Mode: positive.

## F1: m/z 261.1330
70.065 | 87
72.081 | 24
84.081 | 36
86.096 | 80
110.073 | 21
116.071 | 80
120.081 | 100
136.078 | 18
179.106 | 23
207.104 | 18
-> Small ions: 120.081 C8H10N+, 116.071 C5H10NO2+, 86.096 C5H12N+, 84.081 C5H10N+, 72.081 C4H10N+, 70.065 C4H8N+. RT 2.2 min.

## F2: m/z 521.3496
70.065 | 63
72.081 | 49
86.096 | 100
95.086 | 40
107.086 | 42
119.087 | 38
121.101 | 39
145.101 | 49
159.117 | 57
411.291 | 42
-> Small ions: 159.117 C12H15+, 145.101 C11H13+, 121.101 C9H13+, 107.086 C8H11+, 95.086 C7H11+, 86.096 C5H12N+, 72.081 C4H10N+, 70.065 C4H8N+. RT 2.8 min.

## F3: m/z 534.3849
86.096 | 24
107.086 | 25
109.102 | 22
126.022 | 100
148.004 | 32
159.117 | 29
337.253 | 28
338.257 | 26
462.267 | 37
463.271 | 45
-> Small ions: 159.117 C12H15+, 109.102 C8H13+, 107.086 C8H11+, 86.096 C5H12N+. RT 3.4 min.

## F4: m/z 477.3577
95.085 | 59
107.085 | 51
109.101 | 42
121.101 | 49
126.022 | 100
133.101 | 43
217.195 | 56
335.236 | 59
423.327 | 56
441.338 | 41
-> Neutral losses: 2 H2O to 441.338, 3 H2O to 423.327. Small ions: 133.101 C10H13+, 121.101 C9H13+, 109.101 C8H13+, 107.085 C8H11+, 95.085 C7H11+. RT 3.5 min.

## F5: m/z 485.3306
81.070 | 76 "C6H9+"
95.085 | 100 "C7H11+"
107.086 | 86 "C8H11+"
109.101 | 77 "C8H13+"
121.101 | 85 "C9H13+"
133.101 | 89 "C10H13+"
145.101 | 93 "C11H13+"
147.117 | 77 "C11H15+"
159.117 | 94 "C12H15+"
171.117 | 79 "C13H15+"
-> Ion C30H45O5+, likely [M+H]+ of C30H44O5; structure open. RT 3.6 min.

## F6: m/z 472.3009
95.086 | 97 "C7H11+"
107.085 | 88 "C8H11+"
119.086 | 84 "C9H11+"
121.101 | 88 "C9H13+"
133.101 | 76 "C10H13+"
145.101 | 80 "C11H13+"
147.117 | 87 "C11H15+"
159.117 | 79 "C12H15+"
161.132 | 71 "C12H17+"
357.279 | 100
-> Best ion formula, uncertain: C26H43NNaO5+. Another ion of the same compound would help confirm this. RT 3.8 min.

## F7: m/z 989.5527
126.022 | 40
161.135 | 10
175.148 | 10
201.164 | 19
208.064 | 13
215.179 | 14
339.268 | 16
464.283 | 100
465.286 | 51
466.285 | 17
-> Not annotated. RT 4.1 min.

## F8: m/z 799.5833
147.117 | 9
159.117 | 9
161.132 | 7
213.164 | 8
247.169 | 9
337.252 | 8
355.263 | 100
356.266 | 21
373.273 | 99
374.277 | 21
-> Small ions: 161.132 C12H17+, 159.117 C12H15+, 147.117 C11H15+. RT 4.4 min.

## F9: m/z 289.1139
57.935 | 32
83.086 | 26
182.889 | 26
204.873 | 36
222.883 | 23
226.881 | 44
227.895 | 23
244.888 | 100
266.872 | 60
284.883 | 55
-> Small ions: 83.086 C6H11+. RT 7.8 min.

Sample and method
Organism: Mus musculus
MS platform: Q-Exactive
Preparation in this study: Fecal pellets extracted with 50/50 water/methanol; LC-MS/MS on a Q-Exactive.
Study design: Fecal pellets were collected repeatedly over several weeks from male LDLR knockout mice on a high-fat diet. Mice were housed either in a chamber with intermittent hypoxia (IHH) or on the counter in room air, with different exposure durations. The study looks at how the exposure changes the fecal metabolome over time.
Genotype: LDLR knockout
Latitude and longitude as deposited: 32.84 N, 117.26 W
Dose: 4 weeks
Material: feces
Treatment: intermittent hypoxia (IHH)
Extract: 50/50 water/methanol
Cage: 10
Time: collection 5
Medium: high-fat diet
Setting: In chamber
Dataset: Mouse Fecal Metabolites
